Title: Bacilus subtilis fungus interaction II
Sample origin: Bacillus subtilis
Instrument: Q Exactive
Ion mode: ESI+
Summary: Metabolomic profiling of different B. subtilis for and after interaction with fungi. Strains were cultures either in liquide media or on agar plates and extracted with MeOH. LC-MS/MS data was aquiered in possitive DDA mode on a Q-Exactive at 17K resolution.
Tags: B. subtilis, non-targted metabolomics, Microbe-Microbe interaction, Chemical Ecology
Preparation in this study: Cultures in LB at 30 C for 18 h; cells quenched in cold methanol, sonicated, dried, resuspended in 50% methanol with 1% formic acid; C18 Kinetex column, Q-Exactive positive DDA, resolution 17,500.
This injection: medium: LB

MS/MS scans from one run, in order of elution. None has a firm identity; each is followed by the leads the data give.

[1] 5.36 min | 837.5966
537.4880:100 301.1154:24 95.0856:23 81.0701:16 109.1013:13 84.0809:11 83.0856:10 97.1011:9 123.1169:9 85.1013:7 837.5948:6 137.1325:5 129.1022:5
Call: Ion C43H86N2O11P+, likely [M+H]+ of C43H85N2O11P; structure open. Class: Glycerophospholipids. (p = 0.82).
Fragment ions: m/z 81.0701 C6H9+; m/z 83.0856 C6H11+; m/z 84.0809 C5H10N+; m/z 85.1013 C6H13+; m/z 95.0856 C7H11+; m/z 97.1011 C7H13+; m/z 109.1013 C8H13+; m/z 123.1169 C9H15+; m/z 129.1022 C6H13N2O+; m/z 137.1325 C10H17+; m/z 837.5948 precursor
Candidates for C43H85N2O11P [M+H]+, with the chance of each: 0.17 CCCCCCCCCCCCCCCC(=O)OC(COC(=O)CCCCCCCCCCCCCC)COP(=O)(O)OCC(O)COC(=O)C(N)CCCCN; 0.06 CCCCCCCCCCCCCCCC(=O)OCC(COP(=O)(O)OCC(O)COC(=O)C(N)CCCCN)OC(=O)CCCCCCCCCCCCCC (in silico); 0.77 not listed

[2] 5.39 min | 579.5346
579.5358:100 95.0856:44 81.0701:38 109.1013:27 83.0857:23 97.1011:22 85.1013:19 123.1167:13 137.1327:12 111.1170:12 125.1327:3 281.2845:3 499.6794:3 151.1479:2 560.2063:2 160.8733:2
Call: Ion C37H71O4+, likely [M+H-H2O]+ of C37H72O5; structure open. Class: Glycerolipids. (p = 0.86).
Fragment ions: m/z 81.0701 C6H9+; m/z 83.0857 C6H11+; m/z 85.1013 C6H13+; m/z 95.0856 C7H11+; m/z 97.1011 C7H13+; m/z 109.1013 C8H13+; m/z 111.1170 C8H15+; m/z 123.1167 C9H15+; m/z 125.1327 C9H17+; m/z 137.1327 C10H17+; m/z 151.1479 C11H19+; m/z 281.2845 C19H37O+; m/z 579.5358 precursor

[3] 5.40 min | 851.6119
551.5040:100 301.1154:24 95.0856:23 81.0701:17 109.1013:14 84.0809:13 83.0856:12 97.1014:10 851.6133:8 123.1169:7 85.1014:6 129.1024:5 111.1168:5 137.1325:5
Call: Tentatively CCCCCCCCCCCCCCCCC(=O)OCC(COP(=O)(O)OCC(O)COC(=O)C(N)CCCCN)OC(=O)CCCCCCCCCCCCCC or a related isomer (C44H87N2O11P, [M+H]+). Class: Glycerophospholipids. (p = 0.52).
Fragment ions: m/z 81.0701 C6H9+; m/z 83.0856 C6H11+; m/z 84.0809 C5H10N+; m/z 85.1014 C6H13+; m/z 95.0856 C7H11+; m/z 97.1014 C7H13+; m/z 109.1013 C8H13+; m/z 111.1168 C8H15+; m/z 123.1169 C9H15+; m/z 129.1024 C6H13N2O+; m/z 137.1325 C10H17+; m/z 851.6133 precursor
Candidates for C44H87N2O11P [M+H]+, with the chance of each: 0.29 CCC(C)CCCCCCCCCCCCC(=O)OCC(COP(=O)(O)OCC(O)COC(=O)C(N)CCCCN)OC(=O)CCCCCCCCCCC(C)CC; 0.17 CCCCCCCCCCCCCCCC(=O)OCC(COP(=O)(O)OCC(O)COC(=O)C(N)CCCCN)OC(=O)CCCCCCCCCCCCCCC; 0.13 CCCCCCCCCCCCCCCCC(=O)OCC(COP(=O)(O)OCC(O)COC(=O)C(N)CCCCN)OC(=O)CCCCCCCCCCCCCC; 0.41 not listed

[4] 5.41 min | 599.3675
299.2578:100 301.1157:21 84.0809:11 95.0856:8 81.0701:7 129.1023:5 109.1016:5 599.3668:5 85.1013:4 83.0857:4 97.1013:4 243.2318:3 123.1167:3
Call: Small ions: 84.0809 C5H10N+, 81.0701 C6H9+.

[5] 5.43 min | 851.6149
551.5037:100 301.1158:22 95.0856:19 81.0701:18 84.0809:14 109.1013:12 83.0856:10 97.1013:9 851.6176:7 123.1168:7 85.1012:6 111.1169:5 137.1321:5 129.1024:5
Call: Tentatively CCCCCCCCCCCCCCCCC(=O)OCC(COP(=O)(O)OCC(O)COC(=O)C(N)CCCCN)OC(=O)CCCCCCCCCCCCCC or a related isomer (C44H87N2O11P, [M+H]+). Class: Glycerophospholipids. (p = 0.52).
Fragment ions: m/z 81.0701 C6H9+; m/z 83.0856 C6H11+; m/z 84.0809 C5H10N+; m/z 85.1012 C6H13+; m/z 95.0856 C7H11+; m/z 97.1013 C7H13+; m/z 109.1013 C8H13+; m/z 111.1169 C8H15+; m/z 123.1168 C9H15+; m/z 129.1024 C6H13N2O+; m/z 137.1321 C10H17+; m/z 851.6176 precursor
Candidates for C44H87N2O11P [M+H]+, with the chance of each: 0.29 CCC(C)CCCCCCCCCCCCC(=O)OCC(COP(=O)(O)OCC(O)COC(=O)C(N)CCCCN)OC(=O)CCCCCCCCCCC(C)CC; 0.17 CCCCCCCCCCCCCCCC(=O)OCC(COP(=O)(O)OCC(O)COC(=O)C(N)CCCCN)OC(=O)CCCCCCCCCCCCCCC; 0.13 CCCCCCCCCCCCCCCCC(=O)OCC(COP(=O)(O)OCC(O)COC(=O)C(N)CCCCN)OC(=O)CCCCCCCCCCCCCC; 0.41 not listed

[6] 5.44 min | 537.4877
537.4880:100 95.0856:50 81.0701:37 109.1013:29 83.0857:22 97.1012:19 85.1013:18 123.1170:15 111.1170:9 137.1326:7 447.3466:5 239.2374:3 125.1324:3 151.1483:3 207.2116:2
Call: Small ions: 151.1483 C11H19+, 125.1324 C9H17+, 123.1170 C9H15+, 111.1170 C8H15+, 97.1012 C7H13+, 85.1013 C6H13+, 83.0857 C6H11+, 81.0701 C6H9+. Ranked ion formulas (unconfirmed): C34H65O4+ (88% of fragment height).

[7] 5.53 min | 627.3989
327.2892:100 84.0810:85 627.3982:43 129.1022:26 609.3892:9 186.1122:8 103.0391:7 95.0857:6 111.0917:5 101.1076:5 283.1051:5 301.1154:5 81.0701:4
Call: Small ions: 103.0391 C4H7O3+, 101.1076 C5H13N2+, 95.0857 C7H11+, 84.0810 C5H10N+. Ranked ion formulas (unconfirmed): C29H60N2O10P+ (100% of fragment height); C31H55N4O9+ (100% of fragment height); C36H55N2O7+ (100% of fragment height).

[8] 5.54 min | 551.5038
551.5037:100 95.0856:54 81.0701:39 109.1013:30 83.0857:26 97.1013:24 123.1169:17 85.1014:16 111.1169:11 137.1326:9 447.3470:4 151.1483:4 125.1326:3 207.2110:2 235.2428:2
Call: Best ion formula, uncertain: C35H67O4+. Class: Glycerolipids. (p = 0.70).
Fragment ions: m/z 81.0701 C6H9+; m/z 83.0857 C6H11+; m/z 85.1014 C6H13+; m/z 95.0856 C7H11+; m/z 97.1013 C7H13+; m/z 109.1013 C8H13+; m/z 111.1169 C8H15+; m/z 123.1169 C9H15+; m/z 125.1326 C9H17+; m/z 137.1326 C10H17+; m/z 151.1483 C11H19+; m/z 551.5037 precursor

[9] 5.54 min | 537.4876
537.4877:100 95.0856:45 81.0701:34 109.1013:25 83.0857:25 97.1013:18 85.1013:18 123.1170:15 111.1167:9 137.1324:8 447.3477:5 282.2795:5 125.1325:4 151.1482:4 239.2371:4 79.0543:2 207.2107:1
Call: Small ions: 125.1325 C9H17+, 123.1170 C9H15+, 111.1167 C8H15+, 97.1013 C7H13+, 85.1013 C6H13+, 83.0857 C6H11+, 81.0701 C6H9+. Ranked ion formulas (unconfirmed): C34H65O4+ (87% of fragment height).

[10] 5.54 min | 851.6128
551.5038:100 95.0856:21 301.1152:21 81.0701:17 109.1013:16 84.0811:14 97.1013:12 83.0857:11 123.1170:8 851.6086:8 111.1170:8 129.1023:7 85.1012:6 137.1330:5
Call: Tentatively CCCCCCCCCCCCCCCCC(=O)OCC(COP(=O)(O)OCC(O)COC(=O)C(N)CCCCN)OC(=O)CCCCCCCCCCCCCC or a related isomer (C44H87N2O11P, [M+H]+). Class: Glycerophospholipids. (p = 0.52).
Fragment ions: m/z 81.0701 C6H9+; m/z 83.0857 C6H11+; m/z 84.0811 C5H10N+; m/z 85.1012 C6H13+; m/z 95.0856 C7H11+; m/z 97.1013 C7H13+; m/z 109.1013 C8H13+; m/z 111.1170 C8H15+; m/z 123.1170 C9H15+; m/z 129.1023 C6H13N2O+; m/z 137.1330 C10H17+; m/z 851.6086 precursor
Candidates for C44H87N2O11P [M+H]+, with the chance of each: 0.29 CCC(C)CCCCCCCCCCCCC(=O)OCC(COP(=O)(O)OCC(O)COC(=O)C(N)CCCCN)OC(=O)CCCCCCCCCCC(C)CC; 0.17 CCCCCCCCCCCCCCCC(=O)OCC(COP(=O)(O)OCC(O)COC(=O)C(N)CCCCN)OC(=O)CCCCCCCCCCCCCCC; 0.13 CCCCCCCCCCCCCCCCC(=O)OCC(COP(=O)(O)OCC(O)COC(=O)C(N)CCCCN)OC(=O)CCCCCCCCCCCCCC; 0.41 not listed

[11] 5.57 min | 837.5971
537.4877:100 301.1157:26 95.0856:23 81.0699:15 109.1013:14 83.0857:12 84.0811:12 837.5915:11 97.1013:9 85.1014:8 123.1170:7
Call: Ion C43H86N2O11P+, likely [M+H]+ of C43H85N2O11P; structure open. Class: Glycerophospholipids. (p = 0.82).
Fragment ions: m/z 81.0699 C6H9+; m/z 83.0857 C6H11+; m/z 84.0811 C5H10N+; m/z 85.1014 C6H13+; m/z 95.0856 C7H11+; m/z 97.1013 C7H13+; m/z 109.1013 C8H13+; m/z 123.1170 C9H15+; m/z 837.5915 precursor
Candidates for C43H85N2O11P [M+H]+, with the chance of each: 0.17 CCCCCCCCCCCCCCCC(=O)OC(COC(=O)CCCCCCCCCCCCCC)COP(=O)(O)OCC(O)COC(=O)C(N)CCCCN; 0.06 CCCCCCCCCCCCCCCC(=O)OCC(COP(=O)(O)OCC(O)COC(=O)C(N)CCCCN)OC(=O)CCCCCCCCCCCCCC (in silico); 0.77 not listed

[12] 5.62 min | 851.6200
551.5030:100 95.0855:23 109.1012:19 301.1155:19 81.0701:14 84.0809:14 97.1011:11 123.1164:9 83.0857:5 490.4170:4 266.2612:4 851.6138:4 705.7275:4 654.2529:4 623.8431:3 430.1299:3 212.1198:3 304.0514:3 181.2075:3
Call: Tentatively CCCCCCCCCCCCCCCCC(=O)OCC(COP(=O)(O)OCC(O)COC(=O)C(N)CCCCN)OC(=O)CCCCCCCCCCCCCC or a related isomer (C44H87N2O11P, [M+H]+). Class: Glycerophospholipids. (p = 0.52).
Fragment ions: m/z 81.0701 C6H9+; m/z 83.0857 C6H11+; m/z 84.0809 C5H10N+; m/z 95.0855 C7H11+; m/z 97.1011 C7H13+; m/z 109.1012 C8H13+; m/z 123.1164 C9H15+; m/z 851.6138 precursor
Candidates for C44H87N2O11P [M+H]+, with the chance of each: 0.29 CCC(C)CCCCCCCCCCCCC(=O)OCC(COP(=O)(O)OCC(O)COC(=O)C(N)CCCCN)OC(=O)CCCCCCCCCCC(C)CC; 0.17 CCCCCCCCCCCCCCCC(=O)OCC(COP(=O)(O)OCC(O)COC(=O)C(N)CCCCN)OC(=O)CCCCCCCCCCCCCCC; 0.13 CCCCCCCCCCCCCCCCC(=O)OCC(COP(=O)(O)OCC(O)COC(=O)C(N)CCCCN)OC(=O)CCCCCCCCCCCCCC; 0.41 not listed

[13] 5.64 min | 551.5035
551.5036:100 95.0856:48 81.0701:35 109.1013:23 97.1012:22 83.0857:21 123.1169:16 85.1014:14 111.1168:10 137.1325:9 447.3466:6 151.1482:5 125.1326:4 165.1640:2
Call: Best ion formula, uncertain: C35H67O4+. Class: Glycerolipids. (p = 0.70).
Fragment ions: m/z 81.0701 C6H9+; m/z 83.0857 C6H11+; m/z 85.1014 C6H13+; m/z 95.0856 C7H11+; m/z 97.1012 C7H13+; m/z 109.1013 C8H13+; m/z 111.1168 C8H15+; m/z 123.1169 C9H15+; m/z 125.1326 C9H17+; m/z 137.1325 C10H17+; m/z 151.1482 C11H19+; m/z 165.1640 C12H21+; m/z 551.5036 precursor

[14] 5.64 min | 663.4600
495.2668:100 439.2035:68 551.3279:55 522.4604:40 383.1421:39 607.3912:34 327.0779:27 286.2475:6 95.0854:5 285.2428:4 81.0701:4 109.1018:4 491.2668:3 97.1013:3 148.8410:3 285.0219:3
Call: [M+H]+ of C42H63O4P; best candidate, uncertain: Tris(2,4-di-tert-butylphenyl)phosphate, CC(C)(C)c1ccc(OP(=O)(Oc2ccc(C(C)(C)C)cc2C(C)(C)C)Oc2ccc(C(C)(C)C)cc2C(C)(C)C)c(C(C)(C)C)c1. A better scan would help confirm this. (p = 0.58).
Fragment ions: m/z 95.0854 C7H11+; m/z 383.1421 C22H24O4P+; m/z 439.2035 C26H32O4P+; m/z 495.2668 C30H40O4P+ loss of C12H24; m/z 551.3279 C34H48O4P+ loss of C8H16; m/z 607.3912 C38H56O4P+ loss of C4H8
Candidates for C42H63O4P [M+H]+, with the chance of each: 0.58 Tris(2,4-di-tert-butylphenyl)phosphate, CC(C)(C)c1ccc(OP(=O)(Oc2ccc(C(C)(C)C)cc2C(C)(C)C)Oc2ccc(C(C)(C)C)cc2C(C)(C)C)c(C(C)(C)C)c1; 0.03 tris(3,5-ditert-butylphenyl) phosphate, CC(C)(C)c1cc(OP(=O)(Oc2cc(C(C)(C)C)cc(C(C)(C)C)c2)Oc2cc(C(C)(C)C)cc(C(C)(C)C)c2)cc(C(C)(C)C)c1; 0.39 not listed

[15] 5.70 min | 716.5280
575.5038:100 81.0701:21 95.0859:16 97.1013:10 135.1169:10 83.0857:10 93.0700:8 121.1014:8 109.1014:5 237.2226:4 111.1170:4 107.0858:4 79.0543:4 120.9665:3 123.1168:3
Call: Best ion formula, uncertain: C39H75NO8P+. A better scan would help confirm this. (p = 0.79).
Fragment ions: m/z 81.0701 C6H9+; m/z 83.0857 C6H11+; m/z 93.0700 C7H9+; m/z 95.0859 C7H11+; m/z 97.1013 C7H13+; m/z 109.1014 C8H13+; m/z 121.1014 C9H13+; m/z 135.1169 C10H15+; m/z 575.5038 C37H67O4+ loss of C2H8NO4P

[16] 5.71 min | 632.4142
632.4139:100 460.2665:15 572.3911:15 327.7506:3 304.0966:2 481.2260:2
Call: Best ion formula, uncertain: C34H59NNaO8+. (p = 0.52).
Fragment ions: m/z 460.2665 C24H39NNaO6+ loss of C10H20O2; m/z 572.3911 C32H55NNaO6+ loss of C2H4O2; m/z 632.4139 precursor
